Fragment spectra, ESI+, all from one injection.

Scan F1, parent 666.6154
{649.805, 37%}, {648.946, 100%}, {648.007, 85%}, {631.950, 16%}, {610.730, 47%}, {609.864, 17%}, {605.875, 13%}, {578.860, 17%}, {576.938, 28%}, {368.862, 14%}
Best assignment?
Tentative composition C45H80NO2+. Another ion of the same compound would help confirm this. tR 72.7 min.

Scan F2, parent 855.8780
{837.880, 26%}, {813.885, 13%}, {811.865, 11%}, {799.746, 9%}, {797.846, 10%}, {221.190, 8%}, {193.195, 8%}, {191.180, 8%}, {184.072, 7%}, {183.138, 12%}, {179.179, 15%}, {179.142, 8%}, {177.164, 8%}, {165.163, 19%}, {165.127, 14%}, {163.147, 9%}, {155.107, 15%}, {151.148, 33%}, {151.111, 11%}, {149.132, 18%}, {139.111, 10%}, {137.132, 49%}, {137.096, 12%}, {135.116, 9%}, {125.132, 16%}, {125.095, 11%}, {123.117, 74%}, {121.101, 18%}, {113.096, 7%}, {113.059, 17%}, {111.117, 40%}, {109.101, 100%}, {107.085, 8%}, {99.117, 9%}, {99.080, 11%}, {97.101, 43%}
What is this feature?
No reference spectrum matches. No confident formula. Small ions: 165.163 C12H21+, 163.147 C12H19+, 151.148 C11H19+, 149.132 C11H17+, 137.132 C10H17+, 135.116 C10H15+, 125.132 C9H17+, 123.117 C9H15+, 121.101 C9H13+, 111.117 C8H15+, 109.101 C8H13+, 107.085 C8H11+, 99.117 C7H15+, 97.101 C7H13+. tR 72.7 min.

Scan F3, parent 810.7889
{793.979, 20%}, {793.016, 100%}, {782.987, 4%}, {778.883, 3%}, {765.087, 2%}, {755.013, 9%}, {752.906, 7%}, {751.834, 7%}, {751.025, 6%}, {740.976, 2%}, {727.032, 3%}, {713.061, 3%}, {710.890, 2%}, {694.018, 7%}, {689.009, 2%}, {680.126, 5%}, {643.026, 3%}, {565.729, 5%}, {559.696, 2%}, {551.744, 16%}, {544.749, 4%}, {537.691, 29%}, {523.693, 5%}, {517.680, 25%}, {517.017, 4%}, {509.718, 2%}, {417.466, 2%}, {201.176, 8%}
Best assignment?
Tentative composition C51H104NO5+. A better scan would help confirm this. tR 72.7 min.

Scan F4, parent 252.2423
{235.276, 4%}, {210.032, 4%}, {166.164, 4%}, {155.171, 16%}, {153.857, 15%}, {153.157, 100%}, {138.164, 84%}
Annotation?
Ion formula C15H30N3+; adduct and structure open. A better scan would help confirm this. Much of the strong signal is not assigned to this ion. tR 72.7 min.

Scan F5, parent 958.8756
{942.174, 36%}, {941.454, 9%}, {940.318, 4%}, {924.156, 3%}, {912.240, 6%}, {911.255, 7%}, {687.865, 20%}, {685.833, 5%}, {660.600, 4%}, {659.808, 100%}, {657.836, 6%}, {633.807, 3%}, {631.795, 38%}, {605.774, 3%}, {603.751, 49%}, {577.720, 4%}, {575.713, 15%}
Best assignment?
Tentative composition C61H116NO6+. tR 72.7 min.

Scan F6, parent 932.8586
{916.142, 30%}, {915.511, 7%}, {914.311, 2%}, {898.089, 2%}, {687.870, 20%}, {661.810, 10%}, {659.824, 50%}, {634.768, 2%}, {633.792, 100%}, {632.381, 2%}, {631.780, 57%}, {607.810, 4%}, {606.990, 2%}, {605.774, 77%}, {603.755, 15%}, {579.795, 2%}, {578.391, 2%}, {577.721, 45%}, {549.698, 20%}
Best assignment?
Tentative composition C59H114NO6+. tR 72.8 min.

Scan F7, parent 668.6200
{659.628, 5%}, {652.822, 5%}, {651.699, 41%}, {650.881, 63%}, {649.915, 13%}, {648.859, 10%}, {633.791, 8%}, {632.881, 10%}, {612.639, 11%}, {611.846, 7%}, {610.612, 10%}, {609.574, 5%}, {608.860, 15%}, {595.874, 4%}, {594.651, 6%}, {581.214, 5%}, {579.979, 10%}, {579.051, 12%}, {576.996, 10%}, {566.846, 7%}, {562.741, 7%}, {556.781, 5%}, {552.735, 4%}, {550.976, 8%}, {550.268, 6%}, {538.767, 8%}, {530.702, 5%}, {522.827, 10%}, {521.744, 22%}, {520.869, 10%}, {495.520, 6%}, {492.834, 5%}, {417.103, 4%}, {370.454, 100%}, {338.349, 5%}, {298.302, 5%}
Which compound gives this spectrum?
Tentative composition C41H82NO5+. A better scan would help confirm this. tR 72.8 min.

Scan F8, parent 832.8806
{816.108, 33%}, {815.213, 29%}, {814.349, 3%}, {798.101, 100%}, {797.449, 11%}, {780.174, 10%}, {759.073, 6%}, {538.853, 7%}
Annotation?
Tentative composition C56H114NO2+. A better scan would help confirm this. Much of the strong signal is not assigned to this ion. tR 72.8 min.

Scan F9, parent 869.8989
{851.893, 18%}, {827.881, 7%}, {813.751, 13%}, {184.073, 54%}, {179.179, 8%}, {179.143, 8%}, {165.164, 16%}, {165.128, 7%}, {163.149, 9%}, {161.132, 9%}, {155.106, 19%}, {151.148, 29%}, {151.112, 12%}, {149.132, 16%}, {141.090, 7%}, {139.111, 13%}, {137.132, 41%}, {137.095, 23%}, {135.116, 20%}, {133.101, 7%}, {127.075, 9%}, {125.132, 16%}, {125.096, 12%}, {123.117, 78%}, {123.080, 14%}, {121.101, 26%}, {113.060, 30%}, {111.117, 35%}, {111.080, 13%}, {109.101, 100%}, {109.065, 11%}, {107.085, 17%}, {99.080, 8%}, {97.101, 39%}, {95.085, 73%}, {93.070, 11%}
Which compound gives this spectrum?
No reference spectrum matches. No confident formula. Losses from the precursor: H2O to 851.893. Small ions: 165.164 C12H21+, 165.128 C11H17O+, 163.149 C12H19+, 161.132 C12H17+, 151.148 C11H19+, 149.132 C11H17+, 137.132 C10H17+, 135.116 C10H15+, 133.101 C10H13+, 125.132 C9H17+, 123.117 C9H15+, 121.101 C9H13+, 111.117 C8H15+, 109.101 C8H13+, 107.085 C8H11+, 97.101 C7H13+, 95.085 C7H11+, 93.070 C7H9+. tR 72.9 min.

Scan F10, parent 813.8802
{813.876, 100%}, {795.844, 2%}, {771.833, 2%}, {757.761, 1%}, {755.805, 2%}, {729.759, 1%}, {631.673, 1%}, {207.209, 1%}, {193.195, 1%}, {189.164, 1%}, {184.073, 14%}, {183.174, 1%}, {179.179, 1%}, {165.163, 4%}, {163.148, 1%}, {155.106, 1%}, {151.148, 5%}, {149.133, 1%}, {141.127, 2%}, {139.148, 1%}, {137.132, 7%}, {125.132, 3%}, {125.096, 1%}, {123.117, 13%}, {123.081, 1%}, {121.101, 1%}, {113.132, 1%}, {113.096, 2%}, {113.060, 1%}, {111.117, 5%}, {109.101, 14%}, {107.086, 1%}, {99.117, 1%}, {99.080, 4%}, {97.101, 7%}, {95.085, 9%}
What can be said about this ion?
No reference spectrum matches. No confident formula. Losses from the precursor: C3H6 to 771.833. Small ions: 165.163 C12H21+, 151.148 C11H19+, 149.133 C11H17+, 137.132 C10H17+, 125.132 C9H17+, 123.117 C9H15+, 121.101 C9H13+, 111.117 C8H15+, 109.101 C8H13+, 99.117 C7H15+, 97.101 C7H13+, 95.085 C7H11+. tR 73.0 min.

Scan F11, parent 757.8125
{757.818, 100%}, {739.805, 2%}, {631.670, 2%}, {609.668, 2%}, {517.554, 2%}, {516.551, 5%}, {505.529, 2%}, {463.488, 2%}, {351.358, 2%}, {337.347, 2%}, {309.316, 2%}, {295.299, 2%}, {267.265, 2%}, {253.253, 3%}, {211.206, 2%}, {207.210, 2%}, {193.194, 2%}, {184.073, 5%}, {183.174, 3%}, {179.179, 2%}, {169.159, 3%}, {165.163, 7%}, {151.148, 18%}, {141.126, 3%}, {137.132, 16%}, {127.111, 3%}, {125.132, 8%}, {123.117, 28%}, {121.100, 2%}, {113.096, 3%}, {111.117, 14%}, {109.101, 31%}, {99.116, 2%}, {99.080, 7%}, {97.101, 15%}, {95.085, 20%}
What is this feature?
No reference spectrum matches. Tentative formulas, best first: C53H105O+ (89% of fragment height). Top candidate: [M+H]+ of C53H104O. If C53H105O+: fragment formulas: 739.805 C53H103+, 631.670 C44H87O+, 463.488 C32H63O+, 337.347 C23H45O+, 309.316 C21H41O+, 295.299 C20H39O+, 253.253 C17H33O+, 211.206 C14H27O+, 207.210 C15H27+, 193.194 C14H25+, 183.174 C12H23O+, 179.179 C13H23+, 169.159 C11H21O+, 165.163 C12H21+, 151.148 C11H19+, 141.126 C9H17O+, 137.132 C10H17+, 127.111 C8H15O+, 125.132 C9H17+, 123.117 C9H15+, 121.100 C9H13+, 113.096 C7H13O+, 111.117 C8H15+, 109.101 C8H13+, 99.116 C7H15+, 99.080 C6H11O+, 97.101 C7H13+, 95.085 C7H11+. tR 73.1 min.

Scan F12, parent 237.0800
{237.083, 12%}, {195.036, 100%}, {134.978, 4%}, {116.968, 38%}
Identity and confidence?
Probably not a sample metabolite as such: calcium adduct ion, CaC8H21O3S+. (p = 0.93). tR 73.2 min.

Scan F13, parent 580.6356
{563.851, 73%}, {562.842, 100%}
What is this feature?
Tentative composition C39H82NO+. A better scan would help confirm this. tR 73.3 min.

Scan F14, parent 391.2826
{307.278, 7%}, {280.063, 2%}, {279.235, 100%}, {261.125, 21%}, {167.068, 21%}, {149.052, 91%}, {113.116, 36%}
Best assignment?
Likely siloxane background ion. A better scan would help confirm this. (p = 0.93). tR 73.3 min.

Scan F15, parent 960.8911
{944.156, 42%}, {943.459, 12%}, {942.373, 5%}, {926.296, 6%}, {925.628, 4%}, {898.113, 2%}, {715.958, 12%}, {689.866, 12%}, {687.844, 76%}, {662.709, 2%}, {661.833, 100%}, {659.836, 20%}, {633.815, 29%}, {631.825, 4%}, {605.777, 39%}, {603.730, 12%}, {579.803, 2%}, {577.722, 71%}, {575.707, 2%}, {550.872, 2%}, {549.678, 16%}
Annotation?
Tentative composition C61H118NO6+. tR 73.3 min.

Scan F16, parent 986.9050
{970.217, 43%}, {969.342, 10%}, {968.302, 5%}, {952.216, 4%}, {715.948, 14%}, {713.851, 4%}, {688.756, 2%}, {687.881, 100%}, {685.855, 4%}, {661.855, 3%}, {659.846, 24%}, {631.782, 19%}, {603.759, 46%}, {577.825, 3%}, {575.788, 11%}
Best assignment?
Tentative composition C63H120NO6+. tR 73.3 min.

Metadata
Species: Homo sapiens
Instrument: LTQ Orbitrap Velos
Sample: material: primary human airway epithelial cells; time: 0 h; treatment: mock infection; method: lipidomics LC-MS/MS positive mode, HSS T3 column, LTQ Orbitrap Velos
Dataset: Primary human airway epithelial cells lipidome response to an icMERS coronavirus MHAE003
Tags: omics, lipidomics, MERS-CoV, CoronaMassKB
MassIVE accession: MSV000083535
